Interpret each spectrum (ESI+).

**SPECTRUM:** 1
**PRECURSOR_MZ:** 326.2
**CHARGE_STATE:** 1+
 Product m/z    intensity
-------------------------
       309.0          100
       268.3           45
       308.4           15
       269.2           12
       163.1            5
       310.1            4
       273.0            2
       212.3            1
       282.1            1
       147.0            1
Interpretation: Tentative composition C14H24N5O4+. The call may need more than this one scan. RT 1169 s. CE 35.

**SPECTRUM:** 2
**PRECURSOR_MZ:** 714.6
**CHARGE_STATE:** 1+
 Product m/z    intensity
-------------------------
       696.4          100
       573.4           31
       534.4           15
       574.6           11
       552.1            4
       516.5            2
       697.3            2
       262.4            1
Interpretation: Tentative composition C40H76NO9+. The call may need more than this one scan. The spectrum may be mixed. RT 1886 s. CE 35.

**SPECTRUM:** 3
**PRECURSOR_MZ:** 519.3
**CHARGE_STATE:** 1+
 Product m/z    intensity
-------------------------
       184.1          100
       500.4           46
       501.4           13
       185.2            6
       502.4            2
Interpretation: Tentative composition C30H47O7+. The call may need more than this one scan. Confidence 0.75. RT 2237 s. CE 35.

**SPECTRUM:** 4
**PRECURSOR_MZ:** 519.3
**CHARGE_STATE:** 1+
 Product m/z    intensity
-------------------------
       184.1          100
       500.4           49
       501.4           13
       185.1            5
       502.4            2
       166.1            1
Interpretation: Tentative composition C30H47O7+. The call may need more than this one scan. RT 2240 s. CE 35.

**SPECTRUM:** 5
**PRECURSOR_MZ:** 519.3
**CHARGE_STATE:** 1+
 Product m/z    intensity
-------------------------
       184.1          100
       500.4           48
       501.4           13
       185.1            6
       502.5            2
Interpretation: Tentative composition C30H47O7+. The call may need more than this one scan. RT 2242 s. CE 35.

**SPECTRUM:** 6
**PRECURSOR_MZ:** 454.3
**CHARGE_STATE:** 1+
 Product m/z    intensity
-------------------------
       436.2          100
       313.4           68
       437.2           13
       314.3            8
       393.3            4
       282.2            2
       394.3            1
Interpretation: Tentative composition C21H45NO7P+. The call may need more than this one scan. RT 2461 s. CE 35.

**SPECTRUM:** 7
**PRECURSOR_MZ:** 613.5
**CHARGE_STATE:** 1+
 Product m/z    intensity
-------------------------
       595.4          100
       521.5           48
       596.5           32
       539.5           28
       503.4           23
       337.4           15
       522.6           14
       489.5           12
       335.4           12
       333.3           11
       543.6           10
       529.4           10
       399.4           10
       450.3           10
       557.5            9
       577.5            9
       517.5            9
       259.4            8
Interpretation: Tentative composition C39H65O5+. The call may need more than this one scan. RT 2560 s. CE 35.

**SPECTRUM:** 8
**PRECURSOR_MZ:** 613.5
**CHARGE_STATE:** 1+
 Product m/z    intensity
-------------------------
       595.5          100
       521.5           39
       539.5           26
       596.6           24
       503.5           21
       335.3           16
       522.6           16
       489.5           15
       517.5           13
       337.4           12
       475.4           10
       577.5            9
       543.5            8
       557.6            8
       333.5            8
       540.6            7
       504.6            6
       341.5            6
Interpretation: Tentative composition C39H65O5+. The call may need more than this one scan. RT 2588 s. CE 35.

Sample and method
Study organism: Glycine max
Mass spectrometer: LTQ-FT (Thermo Fisher Scientific)
This injection: cultivar: Koitozairai; organism: Glycine max; tissue: green seed
Project: Comparison of seed metabolites among soybean varieties
Repository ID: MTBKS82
